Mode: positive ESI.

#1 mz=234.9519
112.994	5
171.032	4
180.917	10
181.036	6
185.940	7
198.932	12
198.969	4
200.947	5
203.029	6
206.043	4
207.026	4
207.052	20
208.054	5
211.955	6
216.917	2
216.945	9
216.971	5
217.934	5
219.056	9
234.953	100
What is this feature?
Likely inorganic or metal-containing ion. A better scan would help confirm this. Retention time: 2.2 min.

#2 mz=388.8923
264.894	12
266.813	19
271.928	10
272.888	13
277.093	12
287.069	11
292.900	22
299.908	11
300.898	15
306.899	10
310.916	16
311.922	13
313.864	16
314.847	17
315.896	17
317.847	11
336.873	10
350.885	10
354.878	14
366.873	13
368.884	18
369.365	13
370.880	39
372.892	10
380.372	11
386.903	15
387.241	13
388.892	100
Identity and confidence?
Precursor loses H2O to 370.880, HF to 368.884. No formula scored well. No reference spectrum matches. Retention time: 3.5 min.

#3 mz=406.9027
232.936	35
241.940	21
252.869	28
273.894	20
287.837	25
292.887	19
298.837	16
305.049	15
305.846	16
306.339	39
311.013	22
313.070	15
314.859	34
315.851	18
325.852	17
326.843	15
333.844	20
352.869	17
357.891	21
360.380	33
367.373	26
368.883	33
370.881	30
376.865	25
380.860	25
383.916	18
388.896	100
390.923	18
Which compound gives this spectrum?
Precursor loses 2 H2O to 370.881, 3 H2O to 352.869. No formula scored well. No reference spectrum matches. Retention time: 3.0 min.

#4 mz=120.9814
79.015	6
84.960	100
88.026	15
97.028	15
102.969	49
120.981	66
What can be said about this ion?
Likely inorganic or metal-containing ion. A better scan would help confirm this. Retention time: 3.5 min.

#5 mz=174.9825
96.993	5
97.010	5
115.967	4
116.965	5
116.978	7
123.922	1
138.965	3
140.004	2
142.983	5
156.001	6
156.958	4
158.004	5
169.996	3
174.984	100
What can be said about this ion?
Likely inorganic or metal-containing ion. A better scan would help confirm this. Retention time: 2.1 min.

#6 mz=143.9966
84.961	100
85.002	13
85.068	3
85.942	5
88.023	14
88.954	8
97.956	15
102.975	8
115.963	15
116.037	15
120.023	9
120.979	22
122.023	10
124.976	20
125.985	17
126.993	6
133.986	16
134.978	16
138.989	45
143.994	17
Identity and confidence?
Ion formula probably C3H8Cl2NO+. A better scan would help confirm this. Much of the strong signal is not assigned to this ion. Retention time: 2.3 min.

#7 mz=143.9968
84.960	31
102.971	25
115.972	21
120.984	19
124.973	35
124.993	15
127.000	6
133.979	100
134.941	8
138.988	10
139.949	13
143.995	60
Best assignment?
Likely inorganic or metal-containing ion. Retention time: 2.9 min.

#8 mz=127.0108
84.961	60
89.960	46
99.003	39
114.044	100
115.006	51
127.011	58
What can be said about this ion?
Likely inorganic or metal-containing ion. A better scan would help confirm this. Retention time: 2.8 min.

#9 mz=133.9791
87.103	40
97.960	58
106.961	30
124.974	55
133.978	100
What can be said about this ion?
Likely inorganic or metal-containing ion. A better scan would help confirm this. Retention time: 2.4 min.

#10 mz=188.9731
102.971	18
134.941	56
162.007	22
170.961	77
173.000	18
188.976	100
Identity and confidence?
Likely inorganic or metal-containing ion. A better scan would help confirm this. Retention time: 2.8 min.

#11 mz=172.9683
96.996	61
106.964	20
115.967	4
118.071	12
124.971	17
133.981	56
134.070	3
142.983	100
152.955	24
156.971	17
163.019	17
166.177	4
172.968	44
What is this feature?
Likely inorganic or metal-containing ion. Retention time: 2.6 min.

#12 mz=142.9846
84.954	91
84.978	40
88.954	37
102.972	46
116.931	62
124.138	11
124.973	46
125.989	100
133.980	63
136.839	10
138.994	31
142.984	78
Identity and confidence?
Likely inorganic or metal-containing ion. A better scan would help confirm this. Retention time: 2.8 min.

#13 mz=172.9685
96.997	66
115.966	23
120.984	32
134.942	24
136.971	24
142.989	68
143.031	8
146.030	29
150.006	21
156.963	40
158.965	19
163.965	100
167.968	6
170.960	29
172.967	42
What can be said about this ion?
Likely inorganic or metal-containing ion. A better scan would help confirm this. Retention time: 2.0 min.

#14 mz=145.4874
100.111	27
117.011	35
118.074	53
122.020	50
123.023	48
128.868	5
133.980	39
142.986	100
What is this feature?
Likely inorganic or metal-containing ion. A better scan would help confirm this. Retention time: 2.8 min.

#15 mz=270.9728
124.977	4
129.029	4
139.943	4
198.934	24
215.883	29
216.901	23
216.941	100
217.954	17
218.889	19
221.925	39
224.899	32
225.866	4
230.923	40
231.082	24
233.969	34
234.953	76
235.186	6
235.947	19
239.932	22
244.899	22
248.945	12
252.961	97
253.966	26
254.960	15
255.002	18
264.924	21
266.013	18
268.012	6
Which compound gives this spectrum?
Precursor loses H2O to 252.961, CH5N to 239.932, 2 H2O to 234.953, 3 H2O to 216.941. No formula scored well. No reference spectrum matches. Retention time: 2.5 min.

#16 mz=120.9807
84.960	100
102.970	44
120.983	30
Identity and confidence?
Likely inorganic or metal-containing ion. A better scan would help confirm this. Retention time: 2.5 min.

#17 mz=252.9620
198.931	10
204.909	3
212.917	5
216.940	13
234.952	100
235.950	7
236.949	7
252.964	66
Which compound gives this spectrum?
Likely inorganic or metal-containing ion. Retention time: 3.1 min.

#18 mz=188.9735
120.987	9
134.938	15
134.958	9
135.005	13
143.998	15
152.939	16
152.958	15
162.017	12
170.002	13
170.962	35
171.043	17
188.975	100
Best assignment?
Likely inorganic or metal-containing ion. A better scan would help confirm this. Retention time: 3.2 min.

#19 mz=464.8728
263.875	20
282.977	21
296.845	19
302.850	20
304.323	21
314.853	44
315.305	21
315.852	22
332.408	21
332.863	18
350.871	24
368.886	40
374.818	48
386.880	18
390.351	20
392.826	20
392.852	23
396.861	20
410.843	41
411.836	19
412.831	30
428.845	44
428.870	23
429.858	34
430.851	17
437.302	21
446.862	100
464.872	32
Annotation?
Precursor loses H2O to 446.862, 3 H2O to 410.843. No formula scored well. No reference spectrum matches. Retention time: 3.4 min.

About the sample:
Acquired on: maXis
Run type: blank
Method: C18 reverse phase, ESI positive, maXis
Data set: Shiseido skin samples
